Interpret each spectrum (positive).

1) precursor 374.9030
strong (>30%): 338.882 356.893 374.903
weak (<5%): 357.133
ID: Likely inorganic or metal-containing ion. Confidence 0.80. Retention time: 80 s.

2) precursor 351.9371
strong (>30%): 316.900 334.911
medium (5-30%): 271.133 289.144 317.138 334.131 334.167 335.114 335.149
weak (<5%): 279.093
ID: Ranked ion formulas (unconfirmed): C14H8BrClNO3+ (30% of fragment height). Losses from the precursor: NH3 to 334.911, H2O + NH3 to 316.900. Retention time: 84 s.

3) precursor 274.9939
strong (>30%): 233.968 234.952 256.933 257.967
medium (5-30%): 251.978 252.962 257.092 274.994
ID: Likely inorganic or metal-containing ion. Confidence 0.80. Retention time: 80 s.

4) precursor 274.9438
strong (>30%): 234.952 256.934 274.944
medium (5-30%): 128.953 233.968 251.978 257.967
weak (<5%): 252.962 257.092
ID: Likely inorganic or metal-containing ion. Confidence 0.80. Retention time: 82 s.

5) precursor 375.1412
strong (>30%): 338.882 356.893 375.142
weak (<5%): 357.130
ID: The ion is C18H24NaO7+. Another ion of the same compound would help confirm this. Retention time: 82 s.

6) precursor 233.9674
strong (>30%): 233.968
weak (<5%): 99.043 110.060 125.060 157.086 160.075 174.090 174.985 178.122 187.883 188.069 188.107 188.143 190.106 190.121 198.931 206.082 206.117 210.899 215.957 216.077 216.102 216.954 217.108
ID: Losses from the precursor: H2O to 215.957, H2O + NH3 to 198.931. Retention time: 85 s.

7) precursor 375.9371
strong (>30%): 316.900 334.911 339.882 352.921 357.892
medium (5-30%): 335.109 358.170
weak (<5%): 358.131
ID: Likely inorganic or metal-containing ion. Confidence 0.80. Retention time: 81 s.

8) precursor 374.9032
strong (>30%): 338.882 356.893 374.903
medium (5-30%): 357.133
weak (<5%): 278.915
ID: Likely inorganic or metal-containing ion. Confidence 0.80. Retention time: 86 s.

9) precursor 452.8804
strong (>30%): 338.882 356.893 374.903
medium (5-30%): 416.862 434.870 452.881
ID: Likely inorganic or metal-containing ion. Confidence 0.80. Retention time: 84 s.

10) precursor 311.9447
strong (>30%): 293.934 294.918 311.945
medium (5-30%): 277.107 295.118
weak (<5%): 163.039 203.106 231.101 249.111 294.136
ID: Losses from the precursor: NH3 to 294.918, H2O to 293.934. Retention time: 83 s.

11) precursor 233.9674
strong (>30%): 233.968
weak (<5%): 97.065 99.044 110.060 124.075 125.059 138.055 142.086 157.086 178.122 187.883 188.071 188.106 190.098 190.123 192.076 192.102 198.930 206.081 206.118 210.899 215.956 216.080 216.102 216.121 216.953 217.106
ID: Likely inorganic or metal-containing ion. This scan alone may not settle the call. Confidence 0.61. Retention time: 78 s.

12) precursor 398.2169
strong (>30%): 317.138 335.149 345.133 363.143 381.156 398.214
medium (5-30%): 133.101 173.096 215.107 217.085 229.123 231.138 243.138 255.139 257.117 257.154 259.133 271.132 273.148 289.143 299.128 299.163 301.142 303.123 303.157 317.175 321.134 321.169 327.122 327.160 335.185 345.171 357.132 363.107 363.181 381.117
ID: C20H32NO7+; most likely C20H28O7 as [M+NH4]+. No structure assigned. Retention time: 79 s.

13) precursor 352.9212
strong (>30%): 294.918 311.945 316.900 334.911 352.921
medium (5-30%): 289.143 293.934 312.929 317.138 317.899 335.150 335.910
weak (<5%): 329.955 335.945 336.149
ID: Likely inorganic or metal-containing ion. Confidence 0.80. Retention time: 86 s.

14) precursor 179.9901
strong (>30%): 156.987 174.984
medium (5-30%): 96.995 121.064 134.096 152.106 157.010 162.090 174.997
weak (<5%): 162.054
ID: Likely calcium adduct ion: CaC5H6N3S+. Confidence 0.62. Retention time: 83 s.

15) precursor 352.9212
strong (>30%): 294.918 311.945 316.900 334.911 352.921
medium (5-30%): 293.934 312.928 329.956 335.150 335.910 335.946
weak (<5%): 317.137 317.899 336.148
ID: Likely inorganic or metal-containing ion. Confidence 0.80. Retention time: 80 s.

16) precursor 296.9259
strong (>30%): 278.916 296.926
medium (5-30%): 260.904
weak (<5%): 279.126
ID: Likely inorganic or metal-containing ion. Confidence 0.80. Retention time: 80 s.

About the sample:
Source given for the study: environmental samples
Instrument: Q Exactive
Extract: solid phase extraction (PPL), methanol
Material: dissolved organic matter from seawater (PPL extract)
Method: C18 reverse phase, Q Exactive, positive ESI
Title: Lab ETNP 2017 and 2018
